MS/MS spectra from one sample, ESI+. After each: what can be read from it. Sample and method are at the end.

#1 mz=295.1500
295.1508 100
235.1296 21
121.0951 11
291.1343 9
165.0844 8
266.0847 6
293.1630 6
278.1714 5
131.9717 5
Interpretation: Best ion formula, uncertain: C14H24NaO5+. A better scan would help confirm this. Eluted at 4.4 min.

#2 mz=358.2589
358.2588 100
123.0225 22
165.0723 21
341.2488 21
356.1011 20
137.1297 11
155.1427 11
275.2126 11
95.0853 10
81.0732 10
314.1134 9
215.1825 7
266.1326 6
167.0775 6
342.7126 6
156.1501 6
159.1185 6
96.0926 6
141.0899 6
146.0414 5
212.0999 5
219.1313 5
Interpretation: Best ion formula, uncertain: C19H36NO5+. A better scan would help confirm this. Eluted at 4.4 min.

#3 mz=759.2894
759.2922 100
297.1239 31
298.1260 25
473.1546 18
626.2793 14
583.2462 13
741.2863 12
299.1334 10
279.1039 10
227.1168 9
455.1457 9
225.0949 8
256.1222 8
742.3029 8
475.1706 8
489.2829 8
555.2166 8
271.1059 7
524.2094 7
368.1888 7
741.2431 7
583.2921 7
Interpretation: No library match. Tentative formulas, best first: C42H44N2NaO10+, score 0.22. Eluted at 4.4 min.

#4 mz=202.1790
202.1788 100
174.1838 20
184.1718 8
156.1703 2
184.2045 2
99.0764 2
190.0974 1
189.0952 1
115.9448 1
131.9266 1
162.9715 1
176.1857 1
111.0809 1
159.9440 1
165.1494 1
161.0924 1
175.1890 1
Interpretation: Ion C11H24NO2+, likely [M+H]+ of C11H23NO2; structure open. A better scan would help confirm this. Eluted at 4.5 min.

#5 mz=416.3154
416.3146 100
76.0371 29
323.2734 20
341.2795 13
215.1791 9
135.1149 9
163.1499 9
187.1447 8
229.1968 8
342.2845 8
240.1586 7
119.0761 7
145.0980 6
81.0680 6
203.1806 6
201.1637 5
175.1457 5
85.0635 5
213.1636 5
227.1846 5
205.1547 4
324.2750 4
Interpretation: The ion is C26H42NO3+. A better scan would help confirm this. Eluted at 4.5 min.

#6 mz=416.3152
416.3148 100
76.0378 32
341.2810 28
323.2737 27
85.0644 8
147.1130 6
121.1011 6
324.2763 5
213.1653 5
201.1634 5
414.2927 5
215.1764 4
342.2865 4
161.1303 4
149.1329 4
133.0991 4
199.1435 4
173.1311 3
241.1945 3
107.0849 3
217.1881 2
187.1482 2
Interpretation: The ion is C26H42NO3+. A better scan would help confirm this. Eluted at 4.5 min.

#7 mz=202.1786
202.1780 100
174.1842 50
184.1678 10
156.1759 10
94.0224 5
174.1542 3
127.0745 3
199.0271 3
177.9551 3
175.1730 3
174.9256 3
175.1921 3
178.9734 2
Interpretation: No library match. Formula: undetermined. Losses from the precursor: H2O to 184.1678, CO to 174.1842. Fragments with one fitting formula: 174.1842 C10H24NO+. Eluted at 4.5 min.

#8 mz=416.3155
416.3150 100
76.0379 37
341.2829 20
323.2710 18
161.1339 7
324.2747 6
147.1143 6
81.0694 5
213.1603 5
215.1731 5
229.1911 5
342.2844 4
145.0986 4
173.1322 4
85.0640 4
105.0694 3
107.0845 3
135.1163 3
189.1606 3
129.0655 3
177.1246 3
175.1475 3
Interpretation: The ion is C26H42NO3+. A better scan would help confirm this. Eluted at 4.5 min.

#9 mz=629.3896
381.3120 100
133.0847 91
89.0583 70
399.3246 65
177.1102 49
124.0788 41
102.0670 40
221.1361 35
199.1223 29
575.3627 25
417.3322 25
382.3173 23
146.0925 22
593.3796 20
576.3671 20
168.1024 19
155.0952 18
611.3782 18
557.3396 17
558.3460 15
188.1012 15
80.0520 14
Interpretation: Best ion formula, uncertain: C33H57O11+. Another ion of the same compound would help confirm this. Eluted at 4.5 min.

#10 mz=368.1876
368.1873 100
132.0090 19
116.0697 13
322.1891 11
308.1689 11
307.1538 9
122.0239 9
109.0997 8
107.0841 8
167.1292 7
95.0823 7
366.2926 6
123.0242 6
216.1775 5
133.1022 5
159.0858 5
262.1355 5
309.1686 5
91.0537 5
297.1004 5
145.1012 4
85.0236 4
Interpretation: Best ion formula, uncertain: C19H30NO4S+. A better scan would help confirm this. Eluted at 4.5 min.

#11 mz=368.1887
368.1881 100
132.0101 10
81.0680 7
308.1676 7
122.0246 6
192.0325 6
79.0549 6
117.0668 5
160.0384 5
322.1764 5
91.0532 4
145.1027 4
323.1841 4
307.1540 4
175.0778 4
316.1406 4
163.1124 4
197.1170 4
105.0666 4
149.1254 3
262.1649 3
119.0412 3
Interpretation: Best ion formula, uncertain: C19H30NO4S+. Eluted at 4.5 min.

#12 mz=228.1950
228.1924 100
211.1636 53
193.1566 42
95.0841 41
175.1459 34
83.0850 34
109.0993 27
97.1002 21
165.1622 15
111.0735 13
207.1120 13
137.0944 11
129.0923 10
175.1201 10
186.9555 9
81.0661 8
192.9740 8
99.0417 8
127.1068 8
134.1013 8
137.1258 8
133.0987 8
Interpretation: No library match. Formula: undetermined. Losses from the precursor: H2O + NH3 to 193.1566. Fragments with one fitting formula: 97.1002 C7H13+, 83.0850 C6H11+. Eluted at 4.5 min.

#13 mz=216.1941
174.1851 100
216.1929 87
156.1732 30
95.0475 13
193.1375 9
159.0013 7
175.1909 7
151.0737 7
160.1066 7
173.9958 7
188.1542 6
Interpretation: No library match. Formula: undetermined. Losses from the precursor: C2H4O2 to 156.1732. Fragments with one fitting formula: 174.1851 C10H24NO+. Eluted at 4.6 min.

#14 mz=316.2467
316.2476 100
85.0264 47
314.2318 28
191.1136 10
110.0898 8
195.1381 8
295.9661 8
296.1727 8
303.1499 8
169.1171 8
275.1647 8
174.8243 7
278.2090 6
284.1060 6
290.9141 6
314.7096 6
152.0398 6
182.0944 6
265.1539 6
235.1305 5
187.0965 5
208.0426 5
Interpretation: Best ion formula, uncertain: C17H34NO4+. A better scan would help confirm this. Eluted at 4.6 min.

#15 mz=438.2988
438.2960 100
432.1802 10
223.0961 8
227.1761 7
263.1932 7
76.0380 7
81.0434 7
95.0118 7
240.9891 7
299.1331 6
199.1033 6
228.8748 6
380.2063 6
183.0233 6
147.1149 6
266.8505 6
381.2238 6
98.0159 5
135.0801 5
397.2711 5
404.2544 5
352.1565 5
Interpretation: Best ion formula, uncertain: C26H41NNaO3+. Another ion of the same compound would help confirm this. Eluted at 4.6 min.

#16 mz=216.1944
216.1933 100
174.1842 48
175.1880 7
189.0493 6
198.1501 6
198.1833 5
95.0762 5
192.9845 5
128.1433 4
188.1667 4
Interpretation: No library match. Tentative formulas, best first: C12H26NO2+, score 0.61. Losses from the precursor: H2O to 198.1833, C2H2O to 174.1842. Fragments with one fitting formula: 174.1842 C10H24NO+, 128.1433 C8H18N+. Eluted at 4.6 min.

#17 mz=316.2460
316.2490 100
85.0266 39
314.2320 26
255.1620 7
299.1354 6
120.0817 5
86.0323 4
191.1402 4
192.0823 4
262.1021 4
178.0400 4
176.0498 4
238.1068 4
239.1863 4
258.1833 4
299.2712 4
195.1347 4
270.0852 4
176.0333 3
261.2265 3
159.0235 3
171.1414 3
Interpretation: The ion is C17H34NO4+. A better scan would help confirm this. Eluted at 4.6 min.

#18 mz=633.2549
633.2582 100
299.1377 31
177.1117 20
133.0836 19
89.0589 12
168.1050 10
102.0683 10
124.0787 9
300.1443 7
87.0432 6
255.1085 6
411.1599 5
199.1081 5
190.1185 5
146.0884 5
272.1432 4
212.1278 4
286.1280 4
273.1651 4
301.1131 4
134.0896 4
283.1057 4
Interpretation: Best ion formula, uncertain: C33H37N4O9+. This spectrum alone may not be enough to confirm it. Eluted at 4.6 min.

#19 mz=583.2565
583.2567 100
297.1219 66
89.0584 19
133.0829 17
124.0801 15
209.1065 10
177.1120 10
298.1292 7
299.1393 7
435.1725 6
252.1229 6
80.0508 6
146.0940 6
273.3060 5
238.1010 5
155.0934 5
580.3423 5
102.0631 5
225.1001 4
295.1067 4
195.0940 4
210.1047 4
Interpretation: Best ion formula, uncertain: C33H35N4O6+. Eluted at 4.6 min.

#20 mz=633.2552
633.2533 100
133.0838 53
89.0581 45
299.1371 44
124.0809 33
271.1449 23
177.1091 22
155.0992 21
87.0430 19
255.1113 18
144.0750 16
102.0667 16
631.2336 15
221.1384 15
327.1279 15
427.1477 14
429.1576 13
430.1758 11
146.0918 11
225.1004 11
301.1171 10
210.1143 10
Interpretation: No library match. Formula: undetermined. Losses from the precursor: C8H13NO5 to 430.1758. Fragments with one fitting formula: 146.0918 C5H12N3O2+, 87.0430 C4H7O2+. Eluted at 4.7 min.

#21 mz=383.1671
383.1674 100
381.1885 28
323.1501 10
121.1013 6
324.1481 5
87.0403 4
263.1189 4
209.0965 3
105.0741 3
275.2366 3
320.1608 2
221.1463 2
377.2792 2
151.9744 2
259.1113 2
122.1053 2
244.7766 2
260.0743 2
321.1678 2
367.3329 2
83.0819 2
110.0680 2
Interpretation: Best ion formula, uncertain: C17H28NaO8+. A better scan would help confirm this. Eluted at 4.7 min.

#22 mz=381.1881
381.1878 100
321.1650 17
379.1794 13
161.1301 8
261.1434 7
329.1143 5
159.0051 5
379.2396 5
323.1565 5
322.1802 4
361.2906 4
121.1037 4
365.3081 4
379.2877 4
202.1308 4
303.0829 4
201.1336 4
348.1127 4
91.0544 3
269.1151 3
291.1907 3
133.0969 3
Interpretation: Best ion formula, uncertain: C18H30NaO7+. Eluted at 4.7 min.

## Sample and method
Species: Homo sapiens
MS platform: maXis
Study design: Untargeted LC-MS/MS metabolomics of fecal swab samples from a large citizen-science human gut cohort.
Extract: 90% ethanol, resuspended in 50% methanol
Clinical group: unhealthy (not otherwise specified)
Material: feces
Title: AmericanGut3K dataset
Repository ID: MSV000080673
